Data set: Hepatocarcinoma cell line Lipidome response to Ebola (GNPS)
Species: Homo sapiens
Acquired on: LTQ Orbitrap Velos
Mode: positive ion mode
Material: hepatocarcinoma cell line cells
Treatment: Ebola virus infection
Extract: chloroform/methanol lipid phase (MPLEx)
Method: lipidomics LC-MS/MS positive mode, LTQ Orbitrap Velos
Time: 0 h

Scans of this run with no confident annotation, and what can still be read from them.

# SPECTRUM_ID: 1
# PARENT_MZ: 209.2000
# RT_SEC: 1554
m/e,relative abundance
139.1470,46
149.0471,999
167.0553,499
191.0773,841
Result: Tentative composition C13H25N2+. This scan alone may not settle the call. Much of the strong signal is not assigned to this ion.

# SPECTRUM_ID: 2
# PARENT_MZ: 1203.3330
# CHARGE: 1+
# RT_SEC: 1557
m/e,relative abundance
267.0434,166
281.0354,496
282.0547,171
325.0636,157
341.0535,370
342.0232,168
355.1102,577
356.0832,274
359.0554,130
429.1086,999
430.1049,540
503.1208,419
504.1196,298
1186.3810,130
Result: Reads as siloxane background ion. This scan alone may not settle the call.

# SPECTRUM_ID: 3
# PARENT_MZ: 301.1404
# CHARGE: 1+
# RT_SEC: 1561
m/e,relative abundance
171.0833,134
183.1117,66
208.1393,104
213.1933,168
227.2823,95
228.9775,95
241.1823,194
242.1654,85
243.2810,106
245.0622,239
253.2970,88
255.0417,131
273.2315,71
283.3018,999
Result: The ion is C16H22NaO4+. This ion alone may not settle the call. Much of the strong signal is not assigned to this ion.

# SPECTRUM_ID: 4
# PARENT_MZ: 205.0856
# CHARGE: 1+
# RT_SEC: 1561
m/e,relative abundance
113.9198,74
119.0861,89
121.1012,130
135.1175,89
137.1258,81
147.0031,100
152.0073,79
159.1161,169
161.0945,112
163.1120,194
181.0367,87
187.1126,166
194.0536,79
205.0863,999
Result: Tentative composition C12H13O3+. This scan alone may not settle the call.

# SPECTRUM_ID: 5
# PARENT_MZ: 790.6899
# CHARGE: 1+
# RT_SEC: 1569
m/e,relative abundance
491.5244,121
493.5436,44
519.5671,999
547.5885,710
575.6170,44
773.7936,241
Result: The ion is C49H92NO6+. This scan alone may not settle the call.

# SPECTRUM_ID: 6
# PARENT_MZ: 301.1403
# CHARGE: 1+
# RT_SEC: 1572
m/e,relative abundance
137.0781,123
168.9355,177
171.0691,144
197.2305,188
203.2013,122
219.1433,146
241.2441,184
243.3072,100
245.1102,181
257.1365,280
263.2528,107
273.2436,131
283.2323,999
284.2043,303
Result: Tentative composition C16H22NaO4+. This scan alone may not settle the call. Much of the strong signal is not assigned to this ion.

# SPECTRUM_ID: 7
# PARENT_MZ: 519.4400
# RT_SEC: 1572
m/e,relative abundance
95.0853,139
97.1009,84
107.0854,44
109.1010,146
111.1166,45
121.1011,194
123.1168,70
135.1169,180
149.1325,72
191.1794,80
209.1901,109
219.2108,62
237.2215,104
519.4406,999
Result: Ion C33H59O4+, likely [M+H-H2O]+ of C33H60O5; structure open.
Peak formulas, by exact mass: 519.4406: C33H59O4+ precursor; 237.2215: C16H29O+; 219.2108: C16H27+; 209.1901: C14H25O+; 191.1794: C14H23+; 149.1325: C11H17+; 135.1169: C10H15+; 123.1168: C9H15+; 121.1011: C9H13+; 111.1166: C8H15+; 109.1010: C8H13+; 107.0854: C8H11+; 97.1009: C7H13+; 95.0853: C7H11+

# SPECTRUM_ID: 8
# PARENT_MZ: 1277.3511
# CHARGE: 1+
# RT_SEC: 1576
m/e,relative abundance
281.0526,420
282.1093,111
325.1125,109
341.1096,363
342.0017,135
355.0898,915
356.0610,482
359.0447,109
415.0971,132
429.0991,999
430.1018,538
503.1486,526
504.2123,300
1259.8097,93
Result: Reads as siloxane background ion. This scan alone may not settle the call.

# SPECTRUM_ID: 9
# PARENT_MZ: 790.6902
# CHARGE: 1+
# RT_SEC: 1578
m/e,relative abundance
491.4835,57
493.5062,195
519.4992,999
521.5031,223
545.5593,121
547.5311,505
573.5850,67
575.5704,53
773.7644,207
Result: Tentative composition C49H92NO6+. This scan alone may not settle the call.
Peak formulas, by exact mass: 491.4835: C33H63O2+

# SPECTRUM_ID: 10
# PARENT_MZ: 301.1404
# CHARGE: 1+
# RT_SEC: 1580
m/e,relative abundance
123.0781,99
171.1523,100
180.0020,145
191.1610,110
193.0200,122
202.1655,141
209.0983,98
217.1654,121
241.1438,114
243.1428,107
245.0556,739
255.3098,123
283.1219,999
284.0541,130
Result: Tentative composition C16H22NaO4+. This scan alone may not settle the call. Much of the strong signal is not assigned to this ion.

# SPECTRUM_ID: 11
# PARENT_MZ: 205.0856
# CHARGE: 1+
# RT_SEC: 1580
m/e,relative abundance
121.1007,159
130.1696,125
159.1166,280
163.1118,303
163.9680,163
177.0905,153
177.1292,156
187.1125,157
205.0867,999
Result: Tentative composition C12H13O3+. This scan alone may not settle the call.

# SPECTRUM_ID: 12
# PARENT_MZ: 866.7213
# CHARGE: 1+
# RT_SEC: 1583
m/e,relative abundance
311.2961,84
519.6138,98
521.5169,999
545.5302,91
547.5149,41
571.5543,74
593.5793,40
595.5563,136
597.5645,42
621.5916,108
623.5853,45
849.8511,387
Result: Tentative composition C55H96NO6+.
Peak formulas, by exact mass: 545.5302: C37H69O2+

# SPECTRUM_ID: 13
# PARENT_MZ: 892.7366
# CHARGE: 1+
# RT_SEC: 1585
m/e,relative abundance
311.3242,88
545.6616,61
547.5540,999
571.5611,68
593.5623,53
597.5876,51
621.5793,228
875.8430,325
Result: Tentative composition C57H98NO6+.

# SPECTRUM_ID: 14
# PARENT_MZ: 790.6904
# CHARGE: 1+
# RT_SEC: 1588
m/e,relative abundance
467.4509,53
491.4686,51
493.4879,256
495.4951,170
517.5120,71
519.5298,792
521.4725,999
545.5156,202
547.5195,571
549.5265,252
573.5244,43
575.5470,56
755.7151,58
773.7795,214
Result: Tentative composition C49H92NO6+. This scan alone may not settle the call.

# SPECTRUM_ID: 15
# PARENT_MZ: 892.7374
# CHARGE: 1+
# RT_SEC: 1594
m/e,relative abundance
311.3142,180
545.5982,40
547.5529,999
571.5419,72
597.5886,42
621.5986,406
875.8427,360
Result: Tentative composition C57H98NO6+.

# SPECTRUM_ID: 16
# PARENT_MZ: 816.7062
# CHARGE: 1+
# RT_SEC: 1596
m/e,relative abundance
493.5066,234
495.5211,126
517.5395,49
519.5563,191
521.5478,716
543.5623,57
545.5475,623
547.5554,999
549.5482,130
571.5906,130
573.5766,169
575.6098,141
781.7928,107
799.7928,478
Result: Tentative composition C51H94NO6+. This scan alone may not settle the call.

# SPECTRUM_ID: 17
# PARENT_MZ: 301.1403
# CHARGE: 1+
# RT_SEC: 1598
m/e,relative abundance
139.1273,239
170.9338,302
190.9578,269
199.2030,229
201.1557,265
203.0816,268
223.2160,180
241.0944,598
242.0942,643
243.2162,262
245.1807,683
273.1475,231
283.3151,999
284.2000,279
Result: The ion is C16H22NaO4+. This ion alone may not settle the call. Much of the strong signal is not assigned to this ion.

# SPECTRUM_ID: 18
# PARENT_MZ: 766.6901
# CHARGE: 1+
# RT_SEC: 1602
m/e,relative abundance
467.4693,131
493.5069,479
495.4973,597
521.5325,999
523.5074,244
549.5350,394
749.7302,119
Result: Tentative composition C47H92NO6+. This scan alone may not settle the call.

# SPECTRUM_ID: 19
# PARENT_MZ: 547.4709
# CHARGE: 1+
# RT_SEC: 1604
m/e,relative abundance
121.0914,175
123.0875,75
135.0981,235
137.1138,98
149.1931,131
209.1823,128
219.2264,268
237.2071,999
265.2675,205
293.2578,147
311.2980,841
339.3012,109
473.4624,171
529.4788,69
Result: The ion is C35H63O4+. This scan alone may not settle the call. Much of the strong signal is not assigned to this ion.

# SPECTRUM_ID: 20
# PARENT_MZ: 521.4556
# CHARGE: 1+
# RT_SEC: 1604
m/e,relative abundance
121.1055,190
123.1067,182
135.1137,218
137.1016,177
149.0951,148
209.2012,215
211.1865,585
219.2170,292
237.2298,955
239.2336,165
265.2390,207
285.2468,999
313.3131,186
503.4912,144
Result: Tentative composition C33H61O4+. This scan alone may not settle the call. Much of the strong signal is not assigned to this ion.

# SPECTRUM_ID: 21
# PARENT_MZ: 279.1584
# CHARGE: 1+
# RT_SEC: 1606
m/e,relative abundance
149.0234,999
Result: Ion C16H23O4+, likely [M+H]+ of C16H22O4; structure open. This scan alone may not settle the call.
Peak formulas, by exact mass: 149.0234: C8H5O3+ (C8H18O lost)
Structure candidates for C16H22O4 [M+H]+, most likely first: Diisobutyl phthalate, CC(C)COC(=O)c1ccccc1C(=O)OCC(C)C: 0.27; Octyl hydrogen phthalate, CCCCCCCCOC(=O)c1ccccc1C(=O)O: 0.06; Dibutyl phthalate, CCCCOC(=O)c1ccccc1C(=O)OCCCC: 0.06; not listed: 0.61

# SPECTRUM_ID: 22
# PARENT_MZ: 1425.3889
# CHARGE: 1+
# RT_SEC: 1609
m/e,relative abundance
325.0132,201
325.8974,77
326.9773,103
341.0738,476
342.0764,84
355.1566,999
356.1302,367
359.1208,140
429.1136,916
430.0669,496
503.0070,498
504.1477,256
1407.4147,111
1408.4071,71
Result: Reads as siloxane background ion. This scan alone may not settle the call.

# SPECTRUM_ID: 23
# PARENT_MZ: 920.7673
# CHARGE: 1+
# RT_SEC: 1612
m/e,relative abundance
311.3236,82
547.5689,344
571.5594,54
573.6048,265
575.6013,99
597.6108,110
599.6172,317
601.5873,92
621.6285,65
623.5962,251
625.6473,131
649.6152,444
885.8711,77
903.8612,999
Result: Tentative composition C59H102NO6+.

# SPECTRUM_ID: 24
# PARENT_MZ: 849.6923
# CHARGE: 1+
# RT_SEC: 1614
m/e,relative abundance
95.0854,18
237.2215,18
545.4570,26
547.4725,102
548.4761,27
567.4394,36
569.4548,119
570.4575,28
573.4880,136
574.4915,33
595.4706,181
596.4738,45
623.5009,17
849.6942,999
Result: Tentative composition C53H94NaO6+.
Peak formulas, by exact mass: 849.6942: C53H94NaO6+ precursor; 573.4880: C37H65O4+; 547.4725: C35H63O4+; 545.4570: C35H61O4+; 237.2215: C16H29O+; 95.0854: C7H11+

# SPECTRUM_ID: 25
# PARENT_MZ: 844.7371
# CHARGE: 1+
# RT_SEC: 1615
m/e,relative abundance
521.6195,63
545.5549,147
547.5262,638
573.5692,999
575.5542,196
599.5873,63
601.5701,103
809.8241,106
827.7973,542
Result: The ion is C53H98NO6+. This scan alone may not settle the call.

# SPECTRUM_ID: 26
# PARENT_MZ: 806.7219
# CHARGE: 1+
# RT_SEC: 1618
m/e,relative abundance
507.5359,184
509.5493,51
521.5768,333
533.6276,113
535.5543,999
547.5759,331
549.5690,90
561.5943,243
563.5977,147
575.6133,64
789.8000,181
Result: Tentative composition C50H96NO6+. This scan alone may not settle the call.

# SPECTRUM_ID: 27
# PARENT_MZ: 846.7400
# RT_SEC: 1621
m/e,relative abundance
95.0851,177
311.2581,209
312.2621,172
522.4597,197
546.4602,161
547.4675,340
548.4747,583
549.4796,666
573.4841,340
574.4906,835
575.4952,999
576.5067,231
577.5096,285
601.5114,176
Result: Low-mass fragments fit 95.0851 C7H11+. Formula: undetermined. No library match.

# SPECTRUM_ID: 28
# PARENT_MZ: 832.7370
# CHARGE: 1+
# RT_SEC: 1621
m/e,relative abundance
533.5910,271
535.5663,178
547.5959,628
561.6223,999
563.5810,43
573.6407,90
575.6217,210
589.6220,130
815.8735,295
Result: Tentative composition C52H98NO6+.

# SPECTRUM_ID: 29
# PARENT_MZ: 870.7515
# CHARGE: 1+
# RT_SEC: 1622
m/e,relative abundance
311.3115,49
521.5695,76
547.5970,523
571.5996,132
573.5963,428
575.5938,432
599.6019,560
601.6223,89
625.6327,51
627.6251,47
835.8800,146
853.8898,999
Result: The ion is C55H100NO6+. This scan alone may not settle the call.
